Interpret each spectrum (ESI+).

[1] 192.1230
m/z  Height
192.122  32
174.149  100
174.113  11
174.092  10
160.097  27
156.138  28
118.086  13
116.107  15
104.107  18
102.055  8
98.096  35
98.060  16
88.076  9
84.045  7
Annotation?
C8H18NO4+; most likely C8H17NO4 as [M+H]+. No structure assigned. Eluted at 40 s.

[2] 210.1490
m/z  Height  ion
210.149  100  C12H20NO2+ (precursor)
192.138  1  C12H18NO+ (H2O lost)
192.101  5
192.064  6
164.143  2  C11H18N+ (CH2O2 lost)
164.107  2  C10H14NO+ (C2H6O lost)
164.070  3
150.128  1  C10H16N+ (C2H4O2 lost)
150.055  2
143.070  1
101.060  2  C5H9O2+
99.044  3  C5H7O2+
87.044  3  C4H7O2+
85.029  4  C4H5O2+
Which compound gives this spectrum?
The ion is C12H20NO2+. Confidence 0.99. Eluted at 104 s.

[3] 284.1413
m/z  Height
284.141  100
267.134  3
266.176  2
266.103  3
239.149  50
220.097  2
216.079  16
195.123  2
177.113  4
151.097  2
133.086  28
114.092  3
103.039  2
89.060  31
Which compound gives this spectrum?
Losses from the precursor: C5H8 to 216.079. Low-mass fragments fit 114.092 C6H12NO+, 89.060 C4H9O2+. Often a marker: 89.060 (polyethylene glycol unit); isomers are possible. Eluted at 144 s.

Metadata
Source given for the study: Ocean Environmental Samples
Mass spectrometer: Q Exactive
Setting: ocean, CCE P2107 cruise
Method: Q Exactive
Project: 220420 CCEP2107JA EnvMetabOrbi
